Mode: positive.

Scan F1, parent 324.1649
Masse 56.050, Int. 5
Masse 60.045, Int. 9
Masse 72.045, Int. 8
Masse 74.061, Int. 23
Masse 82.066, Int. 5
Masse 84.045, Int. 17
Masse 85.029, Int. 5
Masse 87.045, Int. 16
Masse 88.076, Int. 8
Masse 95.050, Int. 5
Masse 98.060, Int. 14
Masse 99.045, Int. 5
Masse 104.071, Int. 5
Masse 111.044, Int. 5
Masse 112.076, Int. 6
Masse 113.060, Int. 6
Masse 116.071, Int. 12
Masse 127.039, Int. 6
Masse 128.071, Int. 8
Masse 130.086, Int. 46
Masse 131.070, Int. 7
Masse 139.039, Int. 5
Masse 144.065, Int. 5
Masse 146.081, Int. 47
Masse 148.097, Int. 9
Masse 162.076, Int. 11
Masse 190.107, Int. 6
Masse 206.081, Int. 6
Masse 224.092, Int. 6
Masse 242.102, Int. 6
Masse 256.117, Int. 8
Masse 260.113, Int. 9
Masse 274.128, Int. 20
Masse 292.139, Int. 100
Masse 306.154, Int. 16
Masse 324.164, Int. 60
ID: Neutral losses: CH4O to 292.139. Fragments with one fitting formula: 131.070 C6H11O3+, 130.086 C6H12NO2+, 128.071 C6H10NO2+, 116.071 C5H10NO2+, 113.060 C6H9O2+, 112.076 C6H10NO+, 111.044 C6H7O2+, 99.045 C5H7O2+, 98.060 C5H8NO+, 88.076 C4H10NO+, 87.045 C4H7O2+, 85.029 C4H5O2+, 84.045 C4H6NO+, 74.061 C3H8NO+, 72.045 C3H6NO+. Possible markers: 84.045 (glutamate or glutamine fragment). No confident formula. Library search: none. Elutes at 1.1 min.

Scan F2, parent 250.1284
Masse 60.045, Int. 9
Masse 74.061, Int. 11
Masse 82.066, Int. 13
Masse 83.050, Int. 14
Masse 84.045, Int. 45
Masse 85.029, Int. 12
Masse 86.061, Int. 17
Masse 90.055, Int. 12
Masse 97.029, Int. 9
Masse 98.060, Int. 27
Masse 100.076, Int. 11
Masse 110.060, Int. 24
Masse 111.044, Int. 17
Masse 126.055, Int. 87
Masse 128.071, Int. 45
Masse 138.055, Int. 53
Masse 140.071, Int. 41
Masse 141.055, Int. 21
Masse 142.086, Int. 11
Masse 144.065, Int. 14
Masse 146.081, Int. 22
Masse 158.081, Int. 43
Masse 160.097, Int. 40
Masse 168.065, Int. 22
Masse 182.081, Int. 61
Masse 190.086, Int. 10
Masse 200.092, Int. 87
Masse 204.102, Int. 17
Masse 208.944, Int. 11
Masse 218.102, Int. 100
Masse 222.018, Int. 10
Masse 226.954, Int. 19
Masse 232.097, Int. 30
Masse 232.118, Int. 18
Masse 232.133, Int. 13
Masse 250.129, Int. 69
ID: Ion C10H20NO6+, likely [M+H]+ of C10H19NO6; structure open. Likely class: Organooxygen compounds. Elutes at 1.1 min.
Annotated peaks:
  250.129 = precursor
  232.118 = C10H18NO5+ (H2O lost)
  218.102 = C9H16NO5+ (CH4O lost)
  200.092 = C9H14NO4+ (CH6O2 lost)
  182.081 = C9H12NO3+ (CH8O3 lost)
  168.065 = C8H10NO3+ (C2H10O3 lost)
  160.097 = C7H14NO3+ (C3H6O3 lost)
  158.081 = C7H12NO3+ (C3H8O3 lost)
  146.081 = C6H12NO3+
  144.065 = C6H10NO3+
  142.086 = C7H12NO2+
  141.055 = C7H9O3+
  140.071 = C7H10NO2+
  138.055 = C7H8NO2+
  128.071 = C6H10NO2+
  126.055 = C6H8NO2+
  111.044 = C6H7O2+
  110.060 = C6H8NO+
  100.076 = C5H10NO+
  98.060 = C5H8NO+
  97.029 = C5H5O2+
  90.055 = C3H8NO2+
  86.061 = C4H8NO+
  85.029 = C4H5O2+
  84.045 = C4H6NO+
  83.050 = C5H7O+
  82.066 = C5H8N+
  74.061 = C3H8NO+
  60.045 = C2H6NO+

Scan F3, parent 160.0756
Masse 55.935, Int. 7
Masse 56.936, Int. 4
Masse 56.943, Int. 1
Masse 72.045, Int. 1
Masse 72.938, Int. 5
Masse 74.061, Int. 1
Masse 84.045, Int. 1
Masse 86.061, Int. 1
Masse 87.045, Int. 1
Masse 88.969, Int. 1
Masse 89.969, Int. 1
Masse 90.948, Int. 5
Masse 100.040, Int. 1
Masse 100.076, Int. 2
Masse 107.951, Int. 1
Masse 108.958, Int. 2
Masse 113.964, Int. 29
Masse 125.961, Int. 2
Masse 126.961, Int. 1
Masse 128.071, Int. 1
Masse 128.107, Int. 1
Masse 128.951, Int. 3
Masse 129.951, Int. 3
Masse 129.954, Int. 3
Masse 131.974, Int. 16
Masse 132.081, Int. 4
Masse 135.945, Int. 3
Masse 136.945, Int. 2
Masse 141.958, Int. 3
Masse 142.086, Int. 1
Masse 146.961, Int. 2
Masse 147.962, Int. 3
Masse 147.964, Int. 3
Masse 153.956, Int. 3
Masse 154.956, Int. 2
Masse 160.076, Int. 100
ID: Best ion formula, uncertain: C10H10NO+. The call may need more than this one scan. Elutes at 1.1 min.

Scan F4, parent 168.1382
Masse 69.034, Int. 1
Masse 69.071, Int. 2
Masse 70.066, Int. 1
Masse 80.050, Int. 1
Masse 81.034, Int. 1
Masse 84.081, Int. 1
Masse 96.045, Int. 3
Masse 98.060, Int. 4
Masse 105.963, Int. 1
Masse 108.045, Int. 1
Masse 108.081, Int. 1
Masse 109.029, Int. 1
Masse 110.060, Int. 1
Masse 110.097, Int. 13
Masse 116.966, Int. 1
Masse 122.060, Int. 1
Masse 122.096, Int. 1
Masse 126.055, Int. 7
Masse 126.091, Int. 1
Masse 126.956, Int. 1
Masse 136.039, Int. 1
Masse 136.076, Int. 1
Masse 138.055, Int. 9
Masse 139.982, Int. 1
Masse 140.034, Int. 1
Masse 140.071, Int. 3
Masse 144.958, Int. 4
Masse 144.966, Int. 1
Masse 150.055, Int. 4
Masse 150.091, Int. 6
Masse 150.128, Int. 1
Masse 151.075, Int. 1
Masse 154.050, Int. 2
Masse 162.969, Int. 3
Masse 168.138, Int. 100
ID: Best ion formula, uncertain: C10H18NO+. Elutes at 1.2 min.

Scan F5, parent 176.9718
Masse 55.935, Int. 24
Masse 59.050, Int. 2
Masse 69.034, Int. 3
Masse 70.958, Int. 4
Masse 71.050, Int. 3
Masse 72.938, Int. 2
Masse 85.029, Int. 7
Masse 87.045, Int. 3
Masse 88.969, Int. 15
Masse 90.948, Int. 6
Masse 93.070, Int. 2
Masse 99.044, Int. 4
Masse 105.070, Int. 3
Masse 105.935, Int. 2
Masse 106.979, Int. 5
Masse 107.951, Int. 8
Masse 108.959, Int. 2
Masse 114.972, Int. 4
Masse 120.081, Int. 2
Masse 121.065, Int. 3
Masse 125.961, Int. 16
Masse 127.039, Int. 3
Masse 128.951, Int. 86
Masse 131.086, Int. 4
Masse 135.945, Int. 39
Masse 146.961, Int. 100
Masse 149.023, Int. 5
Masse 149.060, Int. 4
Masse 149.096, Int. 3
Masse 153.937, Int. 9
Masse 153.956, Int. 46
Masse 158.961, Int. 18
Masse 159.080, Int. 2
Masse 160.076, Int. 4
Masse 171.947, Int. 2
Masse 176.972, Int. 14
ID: Reads as inorganic or metal-containing ion. Elutes at 1.2 min.

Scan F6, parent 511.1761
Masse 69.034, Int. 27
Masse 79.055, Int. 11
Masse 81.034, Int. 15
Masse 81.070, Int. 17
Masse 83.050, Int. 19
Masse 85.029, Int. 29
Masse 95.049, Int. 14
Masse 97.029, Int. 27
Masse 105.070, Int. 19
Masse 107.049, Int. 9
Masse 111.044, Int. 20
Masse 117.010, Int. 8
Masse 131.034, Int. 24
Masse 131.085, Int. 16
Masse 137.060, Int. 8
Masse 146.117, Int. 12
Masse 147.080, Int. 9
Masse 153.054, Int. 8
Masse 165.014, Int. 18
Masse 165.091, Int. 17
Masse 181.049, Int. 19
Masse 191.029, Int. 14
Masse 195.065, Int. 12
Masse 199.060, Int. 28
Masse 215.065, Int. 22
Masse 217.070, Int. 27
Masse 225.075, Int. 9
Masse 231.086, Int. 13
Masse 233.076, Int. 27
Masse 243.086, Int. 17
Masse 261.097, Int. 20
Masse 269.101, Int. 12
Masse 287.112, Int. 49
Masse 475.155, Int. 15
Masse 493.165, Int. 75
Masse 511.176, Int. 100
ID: Fragments with one fitting formula: 131.085 C10H11+, 131.034 C5H7O4+, 111.044 C6H7O2+, 107.049 C7H7O+, 105.070 C8H9+, 97.029 C5H5O2+, 95.049 C6H7O+, 85.029 C4H5O2+, 83.050 C5H7O+, 81.070 C6H9+, 81.034 C5H5O+, 79.055 C6H7+, 69.034 C4H5O+. No confident formula. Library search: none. Elutes at 1.3 min.

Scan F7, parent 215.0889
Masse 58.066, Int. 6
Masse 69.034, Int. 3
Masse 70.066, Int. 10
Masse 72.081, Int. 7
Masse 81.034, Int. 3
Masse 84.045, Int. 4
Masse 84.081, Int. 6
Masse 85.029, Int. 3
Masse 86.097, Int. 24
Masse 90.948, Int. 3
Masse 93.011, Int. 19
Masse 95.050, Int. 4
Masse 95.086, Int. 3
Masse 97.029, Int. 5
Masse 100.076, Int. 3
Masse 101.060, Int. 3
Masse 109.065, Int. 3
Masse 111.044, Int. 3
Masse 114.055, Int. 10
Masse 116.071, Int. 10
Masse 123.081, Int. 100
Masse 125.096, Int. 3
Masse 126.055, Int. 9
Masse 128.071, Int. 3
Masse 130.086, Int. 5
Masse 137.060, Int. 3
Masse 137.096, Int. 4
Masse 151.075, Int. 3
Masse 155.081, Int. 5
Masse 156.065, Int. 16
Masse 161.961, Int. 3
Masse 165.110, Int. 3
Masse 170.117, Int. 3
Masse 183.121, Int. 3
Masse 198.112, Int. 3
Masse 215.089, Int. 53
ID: Fragments with one fitting formula: 84.081 C5H10N+. No confident formula. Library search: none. Elutes at 1.3 min.

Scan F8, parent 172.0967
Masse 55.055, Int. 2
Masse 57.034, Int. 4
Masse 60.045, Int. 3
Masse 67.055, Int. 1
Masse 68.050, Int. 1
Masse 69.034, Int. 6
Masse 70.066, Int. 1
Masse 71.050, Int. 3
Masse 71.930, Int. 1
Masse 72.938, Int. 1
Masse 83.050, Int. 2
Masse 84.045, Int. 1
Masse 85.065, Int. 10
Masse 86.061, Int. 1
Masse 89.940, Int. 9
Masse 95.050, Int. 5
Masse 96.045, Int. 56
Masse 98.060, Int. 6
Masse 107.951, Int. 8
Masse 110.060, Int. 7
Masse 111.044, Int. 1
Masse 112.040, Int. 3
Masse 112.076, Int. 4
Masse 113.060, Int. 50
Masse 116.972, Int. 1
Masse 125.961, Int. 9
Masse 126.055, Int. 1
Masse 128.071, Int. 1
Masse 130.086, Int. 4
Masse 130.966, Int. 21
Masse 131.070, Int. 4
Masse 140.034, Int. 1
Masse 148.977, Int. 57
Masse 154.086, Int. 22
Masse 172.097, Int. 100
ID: Best ion formula, uncertain: C8H14NO3+. Elutes at 1.3 min.
Annotated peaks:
  172.097 = precursor
  154.086 = C8H12NO2+ (H2O lost)
  131.070 = C6H11O3+ (C2H3N lost)
  130.086 = C6H12NO2+ (C2H2O lost)
  113.060 = C6H9O2+ (C2H5NO lost)
  112.076 = C6H10NO+ (C2H4O2 lost)
  112.040 = C5H6NO2+ (C3H8O lost)
  110.060 = C6H8NO+ (C2H6O2 lost)
  98.060 = C5H8NO+ (C3H6O2 lost)
  96.045 = C5H6NO+ (C3H8O2 lost)
  95.050 = C6H7O+ (C2H7NO2 lost)
  85.065 = C5H9O+ (C3H5NO2 lost)
  71.050 = C4H7O+
  69.034 = C4H5O+
  60.045 = C2H6NO+
  57.034 = C3H5O+

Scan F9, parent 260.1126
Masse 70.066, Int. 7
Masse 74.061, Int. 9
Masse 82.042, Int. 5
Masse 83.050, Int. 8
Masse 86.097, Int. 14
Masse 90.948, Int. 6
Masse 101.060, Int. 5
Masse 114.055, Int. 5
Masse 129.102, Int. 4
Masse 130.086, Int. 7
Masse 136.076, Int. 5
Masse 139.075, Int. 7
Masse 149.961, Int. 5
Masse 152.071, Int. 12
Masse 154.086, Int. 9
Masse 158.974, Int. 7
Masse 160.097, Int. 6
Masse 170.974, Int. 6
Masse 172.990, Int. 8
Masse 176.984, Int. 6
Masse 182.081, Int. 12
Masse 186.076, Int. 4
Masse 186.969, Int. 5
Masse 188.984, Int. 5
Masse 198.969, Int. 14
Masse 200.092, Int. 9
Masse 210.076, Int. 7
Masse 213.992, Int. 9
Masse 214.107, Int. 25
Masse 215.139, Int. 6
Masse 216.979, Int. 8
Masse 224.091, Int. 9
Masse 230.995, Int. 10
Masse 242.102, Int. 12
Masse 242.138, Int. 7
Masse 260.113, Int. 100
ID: Ion C11H18NO6+, likely [M+H]+ of C11H17NO6; structure open. Likely class: Carboxylic acids and derivatives. Elutes at 1.3 min.
Annotated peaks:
  260.113 = precursor
  242.102 = C11H16NO5+ (H2O lost)
  224.091 = C11H14NO4+ (2 H2O lost)
  214.107 = C10H16NO4+ (CH2O2 lost)
  210.076 = C10H12NO4+ (CH6O2 lost)
  200.092 = C9H14NO4+ (C2H4O2 lost)
  186.076 = C8H12NO4+ (C3H6O2 lost)
  182.081 = C9H12NO3+ (C2H6O3 lost)
  160.097 = C7H14NO3+
  154.086 = C8H12NO2+
  152.071 = C8H10NO2+
  139.075 = C8H11O2+
  136.076 = C8H10NO+
  130.086 = C6H12NO2+
  114.055 = C5H8NO2+
  101.060 = C5H9O2+
  86.097 = C5H12N+
  83.050 = C5H7O+
  74.061 = C3H8NO+
  70.066 = C4H8N+

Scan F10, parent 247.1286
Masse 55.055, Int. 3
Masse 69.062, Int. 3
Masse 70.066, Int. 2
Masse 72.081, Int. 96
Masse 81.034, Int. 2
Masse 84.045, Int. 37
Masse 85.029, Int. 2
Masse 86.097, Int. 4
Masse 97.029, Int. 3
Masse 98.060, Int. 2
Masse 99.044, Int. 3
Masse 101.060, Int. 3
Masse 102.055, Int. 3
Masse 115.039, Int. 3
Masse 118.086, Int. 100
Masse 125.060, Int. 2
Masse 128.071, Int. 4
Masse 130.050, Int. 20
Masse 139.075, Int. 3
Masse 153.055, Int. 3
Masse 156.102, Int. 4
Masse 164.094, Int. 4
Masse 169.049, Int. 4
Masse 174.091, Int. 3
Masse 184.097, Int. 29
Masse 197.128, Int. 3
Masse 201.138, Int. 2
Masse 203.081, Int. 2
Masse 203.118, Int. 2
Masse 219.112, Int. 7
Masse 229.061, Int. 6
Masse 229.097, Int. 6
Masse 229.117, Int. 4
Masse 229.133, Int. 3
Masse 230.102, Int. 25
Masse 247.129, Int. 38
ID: [M+H]+ of C10H18N2O5; best candidate, uncertain: gamma-glutamylvaline, CC(C)C(NC(=O)CCC(N)C(=O)O)C(=O)O. Likely class: Carboxylic acids and derivatives. Elutes at 1.4 min.
Annotated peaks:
  247.129 = precursor
  230.102 = C10H16NO5+ (NH3 lost)
  184.097 = C9H14NO3+ (CH5NO2 lost)
  169.049 = C8H9O4+ (C2H10N2O lost)
  156.102 = C8H14NO2+ (C2H5NO3 lost)
  130.050 = C5H8NO3+
  118.086 = C5H12NO2+
  84.045 = C4H6NO+
  72.081 = C4H10N+
Possible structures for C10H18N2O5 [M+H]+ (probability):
  gamma-glutamylvaline, CC(C)C(NC(=O)CCC(N)C(=O)O)C(=O)O, p=69%
  2-amino-5-[[(1S)-1-carboxybutyl]amino]-5-oxopentanoic acid, CCCC(NC(=O)CCC(N)C(=O)O)C(=O)O, p=4%
  other, p=27%

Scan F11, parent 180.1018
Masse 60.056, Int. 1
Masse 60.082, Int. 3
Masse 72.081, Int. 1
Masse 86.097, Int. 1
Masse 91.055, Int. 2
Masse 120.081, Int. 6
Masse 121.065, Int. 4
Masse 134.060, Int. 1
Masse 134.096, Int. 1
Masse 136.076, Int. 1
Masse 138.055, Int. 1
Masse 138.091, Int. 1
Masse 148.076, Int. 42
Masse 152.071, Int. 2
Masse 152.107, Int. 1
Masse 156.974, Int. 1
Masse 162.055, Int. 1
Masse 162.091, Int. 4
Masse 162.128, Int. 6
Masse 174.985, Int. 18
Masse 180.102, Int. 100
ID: Ion C10H14NO2+, likely [M+H]+ of C10H13NO2; structure open. Elutes at 1.4 min.
Annotated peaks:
  180.102 = precursor
  162.091 = C10H12NO+ (H2O lost)
  152.071 = C8H10NO2+ (C2H4 lost)
  148.076 = C9H10NO+ (CH4O lost)
  121.065 = C8H9O+ (C2H5NO lost)
  120.081 = C8H10N+ (C2H4O2 lost)
  91.055 = C7H7+ (C3H7NO2 lost)
  60.082 = C3H10N+

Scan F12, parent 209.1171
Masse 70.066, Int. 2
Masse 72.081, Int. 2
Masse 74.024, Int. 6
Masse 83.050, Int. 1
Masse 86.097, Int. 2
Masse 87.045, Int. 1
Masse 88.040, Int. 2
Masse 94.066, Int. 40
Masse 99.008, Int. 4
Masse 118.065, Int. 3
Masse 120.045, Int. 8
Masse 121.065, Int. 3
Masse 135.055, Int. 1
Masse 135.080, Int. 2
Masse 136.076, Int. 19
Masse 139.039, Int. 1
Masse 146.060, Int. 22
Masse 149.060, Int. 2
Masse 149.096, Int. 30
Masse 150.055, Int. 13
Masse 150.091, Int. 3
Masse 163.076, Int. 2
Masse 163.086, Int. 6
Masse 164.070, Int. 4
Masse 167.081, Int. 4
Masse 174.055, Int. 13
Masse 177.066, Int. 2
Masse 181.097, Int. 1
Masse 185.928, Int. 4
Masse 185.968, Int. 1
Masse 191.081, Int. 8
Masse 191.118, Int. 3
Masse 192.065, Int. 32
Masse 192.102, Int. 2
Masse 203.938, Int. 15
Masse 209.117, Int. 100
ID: Best ion formula, uncertain: C12H17O3+. Elutes at 1.4 min.

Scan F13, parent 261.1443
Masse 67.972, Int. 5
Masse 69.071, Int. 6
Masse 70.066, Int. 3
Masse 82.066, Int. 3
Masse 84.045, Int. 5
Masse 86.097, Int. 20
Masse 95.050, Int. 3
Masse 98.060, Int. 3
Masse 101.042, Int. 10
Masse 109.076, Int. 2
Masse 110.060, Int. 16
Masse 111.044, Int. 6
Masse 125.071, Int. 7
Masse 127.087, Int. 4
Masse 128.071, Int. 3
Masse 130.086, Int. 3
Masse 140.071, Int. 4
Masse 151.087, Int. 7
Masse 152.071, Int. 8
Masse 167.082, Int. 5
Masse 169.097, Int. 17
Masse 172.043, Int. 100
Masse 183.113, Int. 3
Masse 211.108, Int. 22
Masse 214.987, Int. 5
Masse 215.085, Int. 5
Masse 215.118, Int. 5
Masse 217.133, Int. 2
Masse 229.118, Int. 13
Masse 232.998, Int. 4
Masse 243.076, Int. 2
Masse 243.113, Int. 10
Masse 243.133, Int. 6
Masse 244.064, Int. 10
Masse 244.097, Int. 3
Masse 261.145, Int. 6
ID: Ion C11H21N2O5+, likely [M+H]+ of C11H20N2O5; structure open. Elutes at 1.5 min.

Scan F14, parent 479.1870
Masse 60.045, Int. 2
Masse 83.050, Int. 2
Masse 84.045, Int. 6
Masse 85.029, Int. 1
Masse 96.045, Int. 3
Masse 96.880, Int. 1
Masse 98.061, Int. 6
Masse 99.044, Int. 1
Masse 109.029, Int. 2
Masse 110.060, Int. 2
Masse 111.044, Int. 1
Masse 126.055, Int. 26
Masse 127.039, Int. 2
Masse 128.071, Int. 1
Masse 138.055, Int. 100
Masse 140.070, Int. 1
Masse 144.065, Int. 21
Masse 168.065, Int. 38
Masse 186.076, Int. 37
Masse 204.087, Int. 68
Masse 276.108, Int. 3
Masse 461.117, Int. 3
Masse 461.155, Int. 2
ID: [M+H-H2O]+ of C19H32N2O13; probably (NAG)(NAM)-None, CC(=O)NC1C(OC2C(CO)OC(O)C(NC(C)=O)C2OC(C)C(=O)O)OC(CO)C(O)C1O or a near isomer. Likely class: Organooxygen compounds. Elutes at 1.5 min.
Annotated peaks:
  204.087 = C8H14NO5+
  186.076 = C8H12NO4+
  168.065 = C8H10NO3+
  144.065 = C6H10NO3+
  138.055 = C7H8NO2+
  126.055 = C6H8NO2+
  98.061 = C5H8NO+
  84.045 = C4H6NO+
Possible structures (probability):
  (NAG)(NAM)-None, CC(=O)NC1C(OC2C(CO)OC(O)C(NC(C)=O)C2OC(C)C(=O)O)OC(CO)C(O)C1O as [M+H-H2O]+, p=43%
  (NAG)(anNAM)-None, CC(=O)NC1C(OC2C3COC(O3)C(NC(C)=O)C2OC(C)C(=O)O)OC(CO)C(O)C1O as [M+H]+, p=7%
  beta-MurNAc-(1->4)-GlcpNAc, CC(=O)NC1C(O)OC(CO)C(OC2OC(CO)C(O)C(OC(C)C(=O)O)C2NC(C)=O)C1O as [M+H-H2O]+, p=7%
  CC(=O)NC1C(OC(=O)C(C)OC2C(O)C(CO)OC(O)C2NC(C)=O)OC(CO)C(O)C1O as [M+H-H2O]+, p=3%
  other, p=40%

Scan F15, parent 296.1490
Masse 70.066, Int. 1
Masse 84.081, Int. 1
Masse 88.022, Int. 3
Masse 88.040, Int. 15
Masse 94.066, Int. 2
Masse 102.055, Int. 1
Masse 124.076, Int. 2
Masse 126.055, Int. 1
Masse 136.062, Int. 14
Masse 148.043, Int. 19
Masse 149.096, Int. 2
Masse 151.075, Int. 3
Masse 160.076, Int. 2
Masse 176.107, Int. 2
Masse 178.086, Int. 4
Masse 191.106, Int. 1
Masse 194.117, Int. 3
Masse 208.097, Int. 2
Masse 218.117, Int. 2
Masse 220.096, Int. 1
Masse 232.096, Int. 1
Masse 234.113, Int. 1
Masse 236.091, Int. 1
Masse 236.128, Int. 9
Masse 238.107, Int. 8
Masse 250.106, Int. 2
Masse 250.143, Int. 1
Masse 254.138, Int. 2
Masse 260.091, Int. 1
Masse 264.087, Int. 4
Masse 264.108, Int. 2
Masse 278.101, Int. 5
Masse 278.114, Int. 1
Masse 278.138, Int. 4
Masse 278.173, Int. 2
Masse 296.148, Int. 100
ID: Best ion formula, uncertain: C15H22NO5+. Elutes at 1.5 min.

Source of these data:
Source given for the study: environmental samples
Acquired on: QExactive+
Preparation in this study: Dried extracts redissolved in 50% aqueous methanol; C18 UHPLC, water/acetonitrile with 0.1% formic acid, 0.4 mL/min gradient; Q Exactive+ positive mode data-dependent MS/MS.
Material: seawater DOM extract (SPE PPL) mixed with algal extract
Treatment: DOM plus medium algal extract (15 ug)
Data set: DOM LCMS Interlab Ring Trial - Lab 9
Tags: Interlab DOM LCMS ring trial
